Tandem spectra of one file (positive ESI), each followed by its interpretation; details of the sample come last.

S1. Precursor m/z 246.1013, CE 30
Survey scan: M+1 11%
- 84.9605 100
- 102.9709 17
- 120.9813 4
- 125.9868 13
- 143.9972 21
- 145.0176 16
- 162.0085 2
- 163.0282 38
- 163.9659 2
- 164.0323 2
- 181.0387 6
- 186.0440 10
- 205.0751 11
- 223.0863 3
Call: Probably not a sample metabolite as such: calcium adduct ion, CaC9H20NO4+. RT 34.5 min.

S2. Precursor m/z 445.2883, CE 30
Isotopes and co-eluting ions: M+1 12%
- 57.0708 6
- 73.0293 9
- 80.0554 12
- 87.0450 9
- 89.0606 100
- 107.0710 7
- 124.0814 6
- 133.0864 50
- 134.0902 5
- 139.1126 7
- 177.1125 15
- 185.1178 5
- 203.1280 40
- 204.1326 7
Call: No confident match or formula. RT 34.5 min.

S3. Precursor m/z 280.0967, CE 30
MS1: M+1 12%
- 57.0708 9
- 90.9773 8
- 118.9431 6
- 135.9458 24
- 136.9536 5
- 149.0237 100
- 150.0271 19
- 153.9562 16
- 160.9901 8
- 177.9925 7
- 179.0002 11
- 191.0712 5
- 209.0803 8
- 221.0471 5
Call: Tentative formulas, best first: C17H14NO3+ (28% of fragment height). RT 34.5 min.

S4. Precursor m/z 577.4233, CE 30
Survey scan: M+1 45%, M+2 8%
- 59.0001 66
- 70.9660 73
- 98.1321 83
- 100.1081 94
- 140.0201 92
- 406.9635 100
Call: Ion formula C33H62KO5+; adduct and structure open. This ion alone may not settle the call. Some main peaks are unassigned, so the spectrum may be mixed. RT 34.6 min.

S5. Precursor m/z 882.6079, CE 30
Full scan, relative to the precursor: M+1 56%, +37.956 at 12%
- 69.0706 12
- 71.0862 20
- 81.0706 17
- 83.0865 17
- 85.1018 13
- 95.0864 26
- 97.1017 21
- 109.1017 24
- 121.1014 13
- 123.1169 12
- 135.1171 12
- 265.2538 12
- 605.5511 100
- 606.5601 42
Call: Best ion formula, uncertain: C45H89NO13P+. Likely class: Glycerophospholipids. RT 34.6 min.
Peaks:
606.5601 = C35H77NO4P+
605.5511 = C39H73O4+
265.2538 = C18H33O+
135.1171 = C10H15+
123.1169 = C9H15+
121.1014 = C9H13+
109.1017 = C8H13+
97.1017 = C7H13+
95.0864 = C7H11+
85.1018 = C6H13+
83.0865 = C6H11+
81.0706 = C6H9+
71.0862 = C5H11+
69.0706 = C5H9+

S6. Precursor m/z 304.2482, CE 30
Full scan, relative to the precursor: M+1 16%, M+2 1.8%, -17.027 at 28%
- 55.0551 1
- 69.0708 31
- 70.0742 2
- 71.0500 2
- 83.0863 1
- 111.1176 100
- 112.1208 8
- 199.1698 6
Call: [M+NH4]+ of C16H30O4, probably 2,2,4-Trimethyl-1,3-pentadienol diisobutyrate, CC(C)C(=O)OCC(C)(C)C(OC(=O)C(C)C)C(C)C. RT 34.7 min.
Peaks:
199.1698 = C12H23O2+
111.1176 = C8H15+
69.0708 = C5H9+
Structure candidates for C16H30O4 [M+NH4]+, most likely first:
2,2,4-Trimethyl-1,3-pentadienol diisobutyrate, CC(C)C(=O)OCC(C)(C)C(OC(=O)C(C)C)C(C)C: 87%
(3-butanoyloxy-2,2,4-trimethylpentyl) butanoate, CCCC(=O)OCC(C)(C)C(OC(=O)CCC)C(C)C: 4%
something else: 9%

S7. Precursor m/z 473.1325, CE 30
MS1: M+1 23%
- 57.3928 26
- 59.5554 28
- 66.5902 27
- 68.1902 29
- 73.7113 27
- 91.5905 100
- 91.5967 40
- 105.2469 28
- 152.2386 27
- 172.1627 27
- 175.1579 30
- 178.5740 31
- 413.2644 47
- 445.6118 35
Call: Ion formula C21H26KN2O8+; adduct and structure open. This ion alone may not settle the call. Some main peaks are unassigned, so the spectrum may be mixed. RT 34.8 min.

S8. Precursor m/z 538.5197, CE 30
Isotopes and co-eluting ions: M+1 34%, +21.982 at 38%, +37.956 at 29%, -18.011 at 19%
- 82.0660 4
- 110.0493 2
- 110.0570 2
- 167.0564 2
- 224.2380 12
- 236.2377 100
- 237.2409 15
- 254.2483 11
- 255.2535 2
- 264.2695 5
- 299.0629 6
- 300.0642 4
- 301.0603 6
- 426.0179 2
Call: Tentatively the lipid Cer 34:1;O2 (C34H67NO3, [M+H]+). RT 34.8 min.
Peaks:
264.2695 = C18H34N+
254.2483 = C16H32NO+
236.2377 = C16H30N+
224.2380 = C15H30N+

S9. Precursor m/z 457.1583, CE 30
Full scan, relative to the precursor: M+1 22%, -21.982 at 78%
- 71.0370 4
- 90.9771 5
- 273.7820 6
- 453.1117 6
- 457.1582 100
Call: Best ion formula, uncertain: C21H26N2NaO8+. This ion alone may not settle the call. RT 34.8 min.

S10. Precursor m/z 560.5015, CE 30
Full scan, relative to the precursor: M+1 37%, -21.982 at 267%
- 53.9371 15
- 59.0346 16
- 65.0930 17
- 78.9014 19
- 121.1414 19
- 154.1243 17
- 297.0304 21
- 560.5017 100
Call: Ion formula C34H67NNaO3+; adduct and structure open. This ion alone may not settle the call. RT 34.8 min.

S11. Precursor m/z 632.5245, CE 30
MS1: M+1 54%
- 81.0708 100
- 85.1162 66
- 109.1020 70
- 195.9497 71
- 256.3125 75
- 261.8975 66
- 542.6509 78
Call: Best ion formula, uncertain: C39H70NO5+. A better scan would help confirm this. Some main peaks are unassigned, so the spectrum may be mixed. RT 34.8 min.

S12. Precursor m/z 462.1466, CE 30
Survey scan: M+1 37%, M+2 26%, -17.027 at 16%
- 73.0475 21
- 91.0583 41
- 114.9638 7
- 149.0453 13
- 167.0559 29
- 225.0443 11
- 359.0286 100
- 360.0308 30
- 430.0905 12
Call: Reads as siloxane background ion. RT 34.8 min.

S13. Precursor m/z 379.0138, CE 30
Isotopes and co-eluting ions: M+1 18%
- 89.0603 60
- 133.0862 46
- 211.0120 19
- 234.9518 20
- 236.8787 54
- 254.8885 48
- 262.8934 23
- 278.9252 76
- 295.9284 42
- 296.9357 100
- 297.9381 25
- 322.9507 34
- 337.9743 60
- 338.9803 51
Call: Reads as inorganic or metal-containing ion. RT 34.8 min.

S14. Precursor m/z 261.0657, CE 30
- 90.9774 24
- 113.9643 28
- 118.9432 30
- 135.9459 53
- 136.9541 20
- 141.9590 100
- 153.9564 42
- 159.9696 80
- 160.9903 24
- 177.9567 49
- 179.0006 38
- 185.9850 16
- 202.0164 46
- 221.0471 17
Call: Probably not a sample metabolite as such: iron adduct ion, FeC9H19NO4+. RT 34.9 min.

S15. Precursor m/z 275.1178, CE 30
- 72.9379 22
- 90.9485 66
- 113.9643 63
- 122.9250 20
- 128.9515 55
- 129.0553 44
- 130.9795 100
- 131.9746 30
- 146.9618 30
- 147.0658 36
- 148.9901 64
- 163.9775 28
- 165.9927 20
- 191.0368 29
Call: Probably not a sample metabolite as such: iron adduct ion, FeC11H25NO3+. RT 34.9 min.

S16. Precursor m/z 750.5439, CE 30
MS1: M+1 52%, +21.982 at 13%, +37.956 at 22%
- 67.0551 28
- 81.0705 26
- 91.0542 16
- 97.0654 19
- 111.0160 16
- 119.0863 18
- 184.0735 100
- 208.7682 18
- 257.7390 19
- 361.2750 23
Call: Best ion formula, uncertain: C43H77NO7P+. RT 34.9 min.
Peaks:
361.2750 = C23H37O3+
184.0735 = C5H15NO4P+
119.0863 = C9H11+
97.0654 = C6H9O+
91.0542 = C7H7+
81.0705 = C6H9+
67.0551 = C5H7+

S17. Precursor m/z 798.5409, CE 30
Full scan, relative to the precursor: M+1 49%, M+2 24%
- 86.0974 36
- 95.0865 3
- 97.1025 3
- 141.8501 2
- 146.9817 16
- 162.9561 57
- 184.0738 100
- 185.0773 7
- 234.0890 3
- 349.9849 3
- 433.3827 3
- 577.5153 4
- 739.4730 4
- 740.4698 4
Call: Probably PC 34:1, C42H82NO8P, as [M+K]+. This ion alone may not settle the call. RT 34.9 min.
Peaks:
162.9561 = C2H5KO4P+
86.0974 = C5H12N+

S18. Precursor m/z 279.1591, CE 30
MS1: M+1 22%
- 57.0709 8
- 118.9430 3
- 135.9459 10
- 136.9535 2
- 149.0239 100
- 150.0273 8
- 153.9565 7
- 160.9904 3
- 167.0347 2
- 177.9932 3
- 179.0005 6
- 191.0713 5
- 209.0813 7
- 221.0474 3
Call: C16H23O4+; most likely C16H22O4 as [M+H]+. No structure assigned. Likely class: Benzene and substituted derivatives. A better scan would help confirm this. RT 35.0 min.
Peaks:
209.0813 = C11H13O4+
191.0713 = C11H11O3+
149.0239 = C8H5O3+
57.0709 = C4H9+
Structure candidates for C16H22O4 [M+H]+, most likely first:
Dibutyl phthalate, CCCCOC(=O)c1ccccc1C(=O)OCCCC: 30%
Diisobutyl phthalate, CC(C)COC(=O)c1ccccc1C(=O)OCC(C)C: 8%
something else: 62%

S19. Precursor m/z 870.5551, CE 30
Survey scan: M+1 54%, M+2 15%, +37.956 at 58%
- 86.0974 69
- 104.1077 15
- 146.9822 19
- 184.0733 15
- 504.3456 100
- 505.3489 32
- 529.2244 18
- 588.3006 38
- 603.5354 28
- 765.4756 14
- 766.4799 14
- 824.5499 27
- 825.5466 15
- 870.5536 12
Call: Unknown. RT 35.0 min.

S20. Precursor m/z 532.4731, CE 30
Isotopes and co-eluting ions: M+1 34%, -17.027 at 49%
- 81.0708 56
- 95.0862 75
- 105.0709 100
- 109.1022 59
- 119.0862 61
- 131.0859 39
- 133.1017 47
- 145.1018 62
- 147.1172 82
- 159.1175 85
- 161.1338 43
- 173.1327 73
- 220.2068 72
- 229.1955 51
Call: Best ion formula, uncertain: C34H62NO3+. RT 35.0 min.
Peaks:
229.1955 = C17H25+
220.2068 = C15H26N+
173.1327 = C13H17+
161.1338 = C12H17+
159.1175 = C12H15+
147.1172 = C11H15+
145.1018 = C11H13+
133.1017 = C10H13+
131.0859 = C10H11+
119.0862 = C9H11+
109.1022 = C8H13+
105.0709 = C8H9+
95.0862 = C7H11+
81.0708 = C6H9+

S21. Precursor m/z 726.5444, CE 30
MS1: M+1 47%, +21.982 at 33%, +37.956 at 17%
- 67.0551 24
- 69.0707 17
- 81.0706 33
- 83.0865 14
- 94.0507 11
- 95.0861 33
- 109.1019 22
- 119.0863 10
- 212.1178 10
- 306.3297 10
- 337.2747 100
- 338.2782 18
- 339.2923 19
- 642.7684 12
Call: Ion formula C41H77NO7P+; adduct and structure open. Likely class: Glycerophospholipids. A better scan would help confirm this. RT 35.1 min.
Peaks:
339.2923 = C24H37N+•
337.2747 = C21H37O3+
119.0863 = C9H11+
109.1019 = C8H13+
95.0861 = C7H11+
94.0507 = C2H8NO3+
83.0865 = C6H11+
81.0706 = C6H9+
69.0707 = C5H9+
67.0551 = C5H7+

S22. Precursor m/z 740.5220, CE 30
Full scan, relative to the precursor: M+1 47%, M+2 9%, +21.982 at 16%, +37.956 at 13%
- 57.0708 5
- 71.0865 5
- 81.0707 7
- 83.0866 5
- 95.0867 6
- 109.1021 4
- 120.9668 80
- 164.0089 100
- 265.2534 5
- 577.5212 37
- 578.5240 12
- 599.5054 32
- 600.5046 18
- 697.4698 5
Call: C39H76NNaO8P+; most likely C39H76NO8P as [M+Na]+. No structure assigned. Likely class: Glycerophospholipids. RT 35.1 min.
Peaks:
577.5212 = C37H69O4+
265.2534 = C18H33O+
164.0089 = C2H8NNaO4P+
109.1021 = C8H13+
95.0867 = C7H11+
83.0866 = C6H11+
81.0707 = C6H9+
71.0865 = C5H11+
57.0708 = C4H9+

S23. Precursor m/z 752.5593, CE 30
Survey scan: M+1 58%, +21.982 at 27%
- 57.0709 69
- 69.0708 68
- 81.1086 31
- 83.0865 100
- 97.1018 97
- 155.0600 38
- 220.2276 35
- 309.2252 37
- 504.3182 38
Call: Best ion formula, uncertain: C43H79NO7P+. A better scan would help confirm this. RT 35.2 min.
Peaks:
97.1018 = C7H13+
83.0865 = C6H11+
69.0708 = C5H9+
57.0709 = C4H9+

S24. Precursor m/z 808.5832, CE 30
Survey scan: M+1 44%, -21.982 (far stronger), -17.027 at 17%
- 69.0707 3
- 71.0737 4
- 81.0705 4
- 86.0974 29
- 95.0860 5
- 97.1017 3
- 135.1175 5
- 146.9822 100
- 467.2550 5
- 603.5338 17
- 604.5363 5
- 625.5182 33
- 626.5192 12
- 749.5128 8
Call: C44H84NNaO8P+; most likely C44H84NO8P as [M+Na]+. No structure assigned. Likely class: Glycerophospholipids. RT 35.2 min.
Peaks:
749.5128 = C41H75NaO8P+
603.5338 = C37H72NaO4+
467.2550 = C23H41NaO6P+
146.9822 = C2H5NaO4P+
135.1175 = C10H15+
95.0860 = C7H11+
86.0974 = C5H12N+
81.0705 = C6H9+

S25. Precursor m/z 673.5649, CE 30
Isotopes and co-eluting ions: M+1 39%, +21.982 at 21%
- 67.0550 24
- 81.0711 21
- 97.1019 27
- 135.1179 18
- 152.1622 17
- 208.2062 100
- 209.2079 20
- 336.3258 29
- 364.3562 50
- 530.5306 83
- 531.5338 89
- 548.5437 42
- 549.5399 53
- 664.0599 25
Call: C38H78N2O5P+; most likely C38H77N2O5P as [M+H]+. No structure assigned. A better scan would help confirm this. RT 35.2 min.
Peaks:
530.5306 = C36H68NO+
208.2062 = C14H26N+
135.1179 = C10H15+
97.1019 = C7H13+
67.0550 = C5H7+
Structure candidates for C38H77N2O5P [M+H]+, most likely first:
CCCCCCCCCCCC=CC(O)C(COP(=O)(O)CCN)NC(=O)CCCCCCCCCCCCCCCCCCC (in silico): 11%
something else: 89%

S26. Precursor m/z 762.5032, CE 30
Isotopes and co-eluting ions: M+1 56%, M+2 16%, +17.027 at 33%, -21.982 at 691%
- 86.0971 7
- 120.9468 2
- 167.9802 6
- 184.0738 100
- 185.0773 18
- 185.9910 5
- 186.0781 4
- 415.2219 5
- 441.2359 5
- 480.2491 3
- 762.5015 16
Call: Best ion formula, uncertain: C41H74NNaO8P+. A better scan would help confirm this. RT 35.2 min.
Peaks:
762.5015 = precursor
86.0971 = C5H12N+

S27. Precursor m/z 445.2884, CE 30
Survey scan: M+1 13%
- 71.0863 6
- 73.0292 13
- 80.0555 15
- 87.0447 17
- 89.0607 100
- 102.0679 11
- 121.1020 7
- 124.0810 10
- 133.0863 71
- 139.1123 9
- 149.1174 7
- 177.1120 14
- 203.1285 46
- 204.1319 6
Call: Unknown. RT 35.3 min.

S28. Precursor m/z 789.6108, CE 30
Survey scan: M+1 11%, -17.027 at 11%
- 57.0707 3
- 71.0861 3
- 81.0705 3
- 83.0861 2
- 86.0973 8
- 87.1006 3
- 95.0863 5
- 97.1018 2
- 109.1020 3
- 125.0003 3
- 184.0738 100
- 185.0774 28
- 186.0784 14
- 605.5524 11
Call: Tentatively the lipid PE 38:2 (C43H82NO8P, [M+NH4]+). This ion alone may not settle the call. RT 35.3 min.
Peaks:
605.5524 = C39H73O4+
184.0738 = C5H15NO4P+
95.0863 = C7H11+
86.0973 = C5H12N+

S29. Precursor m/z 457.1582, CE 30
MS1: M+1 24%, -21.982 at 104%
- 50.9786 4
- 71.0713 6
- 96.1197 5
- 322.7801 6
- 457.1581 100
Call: Ion formula C21H26N2NaO8+; adduct and structure open. This ion alone may not settle the call. RT 35.3 min.

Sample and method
Organism listed for the study: Reticulitermes speratus
Acquired on: Q Exactive
Sample metadata: isolate: WMC_MT552; tissue: Worker midgut content; organism: Reticulitermes speratus
